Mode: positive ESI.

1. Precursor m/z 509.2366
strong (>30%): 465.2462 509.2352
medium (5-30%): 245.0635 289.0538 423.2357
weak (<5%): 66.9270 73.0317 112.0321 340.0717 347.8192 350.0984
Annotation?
Best ion formula, uncertain: C24H38NaO10+. Confidence 0.78. Observed at 6.8 min.
Fragment ions: m/z 245.0635 C8H14NaO7+; m/z 289.0538 C9H14NaO9+; m/z 423.2357 C21H36NaO7+ loss of C3H2O3; m/z 465.2462 C23H38NaO8+ loss of CO2; m/z 509.2352 C24H38NaO10+ precursor

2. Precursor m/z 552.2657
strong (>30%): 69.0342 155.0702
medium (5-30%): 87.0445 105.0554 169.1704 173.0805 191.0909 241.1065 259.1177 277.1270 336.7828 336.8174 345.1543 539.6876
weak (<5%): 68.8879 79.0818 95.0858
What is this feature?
[M+NH4]+ of C24H38O13, probably CC(O)CC(=O)OC(C)CC(=O)OC(C)CC(=O)OC(C)CC(=O)OC(C)CC(=O)OC(C)CC(=O)O. Confidence 0.78. Observed at 6.8 min.
Fragment ions: m/z 69.0342 C4H5O+; m/z 87.0445 C4H7O2+; m/z 95.0858 C7H11+; m/z 105.0554 C4H9O3+; m/z 155.0702 C8H11O3+; m/z 173.0805 C8H13O4+; m/z 191.0909 C8H15O5+; m/z 241.1065 C12H17O5+; m/z 259.1177 C12H19O6+; m/z 345.1543 C16H25O8+
Chance of each structure for C24H38O13 [M+NH4]+: CC(O)CC(=O)OC(C)CC(=O)OC(C)CC(=O)OC(C)CC(=O)OC(C)CC(=O)OC(C)CC(=O)O, p=0.78; not listed, p=0.22

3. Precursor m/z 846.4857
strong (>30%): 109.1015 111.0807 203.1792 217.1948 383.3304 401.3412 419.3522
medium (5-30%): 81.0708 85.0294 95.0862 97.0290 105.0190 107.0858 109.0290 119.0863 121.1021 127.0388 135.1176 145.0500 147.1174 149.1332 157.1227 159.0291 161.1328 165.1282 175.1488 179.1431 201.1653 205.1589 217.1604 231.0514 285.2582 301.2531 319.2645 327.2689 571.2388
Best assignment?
Best ion formula, uncertain: C42H72NO16+. Confidence 0.65. Observed at 6.8 min.
Fragment ions: m/z 81.0708 C6H9+; m/z 85.0294 C4H5O2+; m/z 95.0862 C7H11+; m/z 97.0290 C5H5O2+; m/z 105.0190 C3H5O4+; m/z 107.0858 C8H11+; m/z 109.0290 C6H5O2+; m/z 109.1015 C8H13+; m/z 111.0807 C7H11O+; m/z 119.0863 C9H11+; m/z 121.1021 C9H13+; m/z 127.0388 C6H7O3+; m/z 135.1176 C10H15+; m/z 145.0500 C6H9O4+; m/z 147.1174 C11H15+; m/z 149.1332 C11H17+; m/z 157.1227 C9H17O2+; m/z 159.0291 C6H7O5+; m/z 161.1328 C12H17+; m/z 165.1282 C11H17O+; m/z 175.1488 C13H19+; m/z 179.1431 C12H19O+; m/z 203.1792 C15H23+; m/z 205.1589 C14H21O+; m/z 217.1948 C16H25+; m/z 231.0514 C9H11O7+; m/z 285.2582 C21H33+; m/z 301.2531 C21H33O+; m/z 319.2645 C21H35O2+; m/z 327.2689 C23H35O+; m/z 383.3304 C27H43O+; m/z 401.3412 C27H45O2+; m/z 419.3522 C27H47O3+; m/z 571.2388 C27H39O13+

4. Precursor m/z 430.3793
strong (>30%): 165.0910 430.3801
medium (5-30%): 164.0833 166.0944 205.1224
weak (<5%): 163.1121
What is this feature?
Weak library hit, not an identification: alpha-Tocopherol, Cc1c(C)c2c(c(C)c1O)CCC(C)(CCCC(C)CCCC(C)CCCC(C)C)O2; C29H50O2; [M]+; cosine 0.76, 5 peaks. Observed at 8.4 min.

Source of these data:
Species: Dischidia
Mass spectrometer: Orbitrap Fusion
This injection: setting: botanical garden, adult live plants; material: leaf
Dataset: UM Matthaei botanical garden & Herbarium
